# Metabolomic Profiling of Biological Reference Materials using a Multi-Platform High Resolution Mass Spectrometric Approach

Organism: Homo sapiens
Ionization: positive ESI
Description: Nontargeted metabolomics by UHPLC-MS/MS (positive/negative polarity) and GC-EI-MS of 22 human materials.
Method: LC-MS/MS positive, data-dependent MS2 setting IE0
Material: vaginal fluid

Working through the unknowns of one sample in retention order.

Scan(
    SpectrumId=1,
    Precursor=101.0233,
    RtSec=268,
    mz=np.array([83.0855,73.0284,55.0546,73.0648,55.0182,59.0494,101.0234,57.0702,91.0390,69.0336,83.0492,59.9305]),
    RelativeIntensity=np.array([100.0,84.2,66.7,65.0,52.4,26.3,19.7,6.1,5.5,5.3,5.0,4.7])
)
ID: Best ion formula, uncertain: C4H5O3+. Some main peaks are unassigned, so the spectrum may be mixed.

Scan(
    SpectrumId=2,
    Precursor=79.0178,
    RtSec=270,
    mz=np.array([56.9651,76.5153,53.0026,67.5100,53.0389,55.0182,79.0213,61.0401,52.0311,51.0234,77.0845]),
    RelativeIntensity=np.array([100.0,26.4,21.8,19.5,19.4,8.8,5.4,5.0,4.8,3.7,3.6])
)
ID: The ion is C5H3O+. This ion alone may not settle the call. Some main peaks are unassigned, so the spectrum may be mixed.

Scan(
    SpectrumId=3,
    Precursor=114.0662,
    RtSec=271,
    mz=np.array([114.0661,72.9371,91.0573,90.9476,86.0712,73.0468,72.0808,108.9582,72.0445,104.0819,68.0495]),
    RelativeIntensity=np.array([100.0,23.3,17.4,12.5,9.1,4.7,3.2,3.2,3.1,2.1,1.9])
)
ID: The ion is C4H8N3O+. This scan alone may not settle the call.

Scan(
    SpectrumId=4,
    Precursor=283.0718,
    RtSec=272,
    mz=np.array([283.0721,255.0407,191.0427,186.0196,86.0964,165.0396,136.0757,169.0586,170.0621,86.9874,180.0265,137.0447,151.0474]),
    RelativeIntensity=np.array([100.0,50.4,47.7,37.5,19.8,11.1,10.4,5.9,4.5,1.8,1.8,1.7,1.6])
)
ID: Mass differences fit C2H4 to 255.0407. Formula: undetermined. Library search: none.

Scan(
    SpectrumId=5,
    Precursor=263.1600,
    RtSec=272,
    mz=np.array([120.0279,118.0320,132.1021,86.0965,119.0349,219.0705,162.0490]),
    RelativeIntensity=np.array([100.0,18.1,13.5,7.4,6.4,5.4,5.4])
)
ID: Best ion formula, uncertain: C11H23N2O5+. This ion alone may not settle the call.

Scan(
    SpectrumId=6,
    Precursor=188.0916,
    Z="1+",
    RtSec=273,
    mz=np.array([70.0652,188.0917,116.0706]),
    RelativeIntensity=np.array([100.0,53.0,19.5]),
    label=["C4H8N+ loss of C4H6O4","C8H14NO4+ precursor","C5H10NO2+ loss of C3H4O2"]
)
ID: Ion C8H14NO4+, likely [M+H]+ of C8H13NO4; structure open.

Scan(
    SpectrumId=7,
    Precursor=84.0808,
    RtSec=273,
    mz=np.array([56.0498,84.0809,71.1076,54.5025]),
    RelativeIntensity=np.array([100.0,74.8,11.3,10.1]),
    label=["C3H6N+ loss of C2H4","C5H10N+ precursor","",""]
)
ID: The ion is C5H10N+. This scan alone may not settle the call.

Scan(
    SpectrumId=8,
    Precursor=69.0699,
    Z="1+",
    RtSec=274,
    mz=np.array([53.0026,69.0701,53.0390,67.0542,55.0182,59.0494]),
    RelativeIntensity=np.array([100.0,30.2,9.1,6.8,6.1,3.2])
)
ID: Best ion formula, uncertain: C5H9+.

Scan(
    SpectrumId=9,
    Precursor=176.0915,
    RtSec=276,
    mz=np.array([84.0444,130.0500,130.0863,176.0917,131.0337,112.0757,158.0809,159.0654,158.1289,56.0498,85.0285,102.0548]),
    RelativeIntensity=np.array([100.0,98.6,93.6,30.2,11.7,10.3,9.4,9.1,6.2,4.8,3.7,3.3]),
    label=["C4H6NO+ loss of C3H8O3","C5H8NO3+ loss of C2H6O","C6H12NO2+ loss of CH2O2","C7H14NO4+ precursor","C5H7O4+ loss of C2H7N","C6H10NO+ loss of CH2O2 + H2O","C7H12NO3+ loss of H2O","C7H11O4+ loss of NH3","","C3H6N+ loss of C4H8O4","",""]
)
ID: Likely Poly(gamma-ethyl L-glutamate), CCOC(=O)CCC(N)C(=O)O (C7H13NO4, [M+H]+).
Ranked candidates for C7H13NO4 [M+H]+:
- Poly(gamma-ethyl L-glutamate), CCOC(=O)CCC(N)C(=O)O 0.76
- not listed 0.24

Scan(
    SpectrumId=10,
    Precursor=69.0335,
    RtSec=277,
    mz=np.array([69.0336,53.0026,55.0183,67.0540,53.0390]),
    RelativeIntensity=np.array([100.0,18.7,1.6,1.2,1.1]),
    label=["C4H5O+ precursor","C3HO+ loss of CH4","C3H3O+ loss of CH2","",""]
)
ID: Ion C4H5O+, likely [M+H]+ of C4H4O; structure open.
Ranked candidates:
- Methacrylic acid, C=C(C)C(=O)O as [M+H-H2O]+ 0.13
- cyclobutadienol, OC1=CC=C1 as [M+H]+ 0.04
- not listed 0.83

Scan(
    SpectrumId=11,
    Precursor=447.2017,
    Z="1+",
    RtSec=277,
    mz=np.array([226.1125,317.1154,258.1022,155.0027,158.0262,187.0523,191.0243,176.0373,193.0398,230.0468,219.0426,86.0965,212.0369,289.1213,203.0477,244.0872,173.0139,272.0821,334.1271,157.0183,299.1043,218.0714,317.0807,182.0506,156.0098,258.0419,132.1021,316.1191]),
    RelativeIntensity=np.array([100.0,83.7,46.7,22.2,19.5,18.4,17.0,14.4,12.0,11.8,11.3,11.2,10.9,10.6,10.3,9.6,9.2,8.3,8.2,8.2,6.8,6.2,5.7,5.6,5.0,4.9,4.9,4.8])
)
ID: Reads as iron adduct ion (FeC18H37N3O6+).

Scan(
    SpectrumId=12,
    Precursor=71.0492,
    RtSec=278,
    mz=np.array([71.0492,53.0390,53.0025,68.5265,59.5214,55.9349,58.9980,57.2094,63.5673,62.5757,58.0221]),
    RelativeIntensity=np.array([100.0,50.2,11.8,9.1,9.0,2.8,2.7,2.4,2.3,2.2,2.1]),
    label=["C4H7O+ precursor","C4H5+ loss of H2O","","","","","","","","",""]
)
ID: Ion C4H7O+, likely [M+H]+ of C4H6O; structure open.
Ranked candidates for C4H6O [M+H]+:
- Methyl vinyl ketone, C=CC(C)=O 0.12
- Methacrolein, C=C(C)C=O 0.06
- not listed 0.82

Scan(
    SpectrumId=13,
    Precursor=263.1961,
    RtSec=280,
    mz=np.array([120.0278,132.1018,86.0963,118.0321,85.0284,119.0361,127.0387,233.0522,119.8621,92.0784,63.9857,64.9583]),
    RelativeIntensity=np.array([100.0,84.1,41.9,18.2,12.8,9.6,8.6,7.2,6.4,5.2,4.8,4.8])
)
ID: The ion at 132.1018 would be the monomer if this is a proton-bound dimer. By mass alone: 132.1018 C6H14NO2+, 86.0963 C5H12N+. Formula: undetermined. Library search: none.

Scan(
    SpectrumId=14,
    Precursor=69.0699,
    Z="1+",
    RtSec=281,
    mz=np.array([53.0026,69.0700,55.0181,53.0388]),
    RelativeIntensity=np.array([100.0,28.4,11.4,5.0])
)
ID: Best ion formula, uncertain: C5H9+.

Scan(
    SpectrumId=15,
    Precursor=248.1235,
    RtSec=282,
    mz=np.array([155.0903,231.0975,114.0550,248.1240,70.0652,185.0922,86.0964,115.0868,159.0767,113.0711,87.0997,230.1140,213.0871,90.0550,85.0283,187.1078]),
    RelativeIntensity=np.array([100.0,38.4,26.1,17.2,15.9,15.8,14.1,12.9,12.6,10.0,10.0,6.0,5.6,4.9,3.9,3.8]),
    label=["","C9H15N2O5+ loss of NH3","C5H8NO2+ loss of C4H10N2O3","C9H18N3O5+ precursor","C4H8N+ loss of C5H10N2O5","C8H13N2O3+ loss of CH5NO2","C5H12N+ loss of C4H6N2O5","C5H11N2O+ loss of C4H7NO4","C6H11N2O3+ loss of C3H7NO2","C5H9N2O+ loss of C4H9NO4","","C9H16N3O4+ loss of H2O","C9H13N2O4+ loss of H2O + NH3","C3H8NO2+ loss of C6H10N2O3","",""]
)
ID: Best ion formula, uncertain: C9H18N3O5+.

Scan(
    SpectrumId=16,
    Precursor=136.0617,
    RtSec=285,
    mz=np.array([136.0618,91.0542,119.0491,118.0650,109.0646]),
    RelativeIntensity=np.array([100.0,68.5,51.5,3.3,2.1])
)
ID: The ion is C5H6N5+.

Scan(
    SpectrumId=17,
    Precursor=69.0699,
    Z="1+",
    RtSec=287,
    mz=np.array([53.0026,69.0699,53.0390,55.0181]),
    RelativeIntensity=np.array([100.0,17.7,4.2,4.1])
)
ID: Best ion formula, uncertain: C5H9+.

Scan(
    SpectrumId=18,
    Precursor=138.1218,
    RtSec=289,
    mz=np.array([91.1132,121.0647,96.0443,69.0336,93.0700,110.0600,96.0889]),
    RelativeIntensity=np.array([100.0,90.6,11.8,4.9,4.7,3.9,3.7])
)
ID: Formula: undetermined. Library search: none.

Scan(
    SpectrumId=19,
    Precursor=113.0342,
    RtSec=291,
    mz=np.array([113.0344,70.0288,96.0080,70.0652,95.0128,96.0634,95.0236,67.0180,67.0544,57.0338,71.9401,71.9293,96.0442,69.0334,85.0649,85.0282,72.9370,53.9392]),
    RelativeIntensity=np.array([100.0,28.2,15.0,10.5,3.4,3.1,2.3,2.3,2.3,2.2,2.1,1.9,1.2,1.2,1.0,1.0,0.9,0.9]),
    label=["C4H5N2O2+ precursor","C3H4NO+ loss of HNCO","C4H2NO2+ loss of NH3","","","","C4H3N2O+ loss of H2O","","","C3H5O+ loss of CN2O","","","","","","","",""]
)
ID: Tentatively Uracil, O=c1cc[nH]c(=O)[nH]1 (C4H4N2O2, [M+H]+).
Ranked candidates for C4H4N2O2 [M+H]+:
- Uracil, O=c1cc[nH]c(=O)[nH]1 0.60
- not listed 0.40
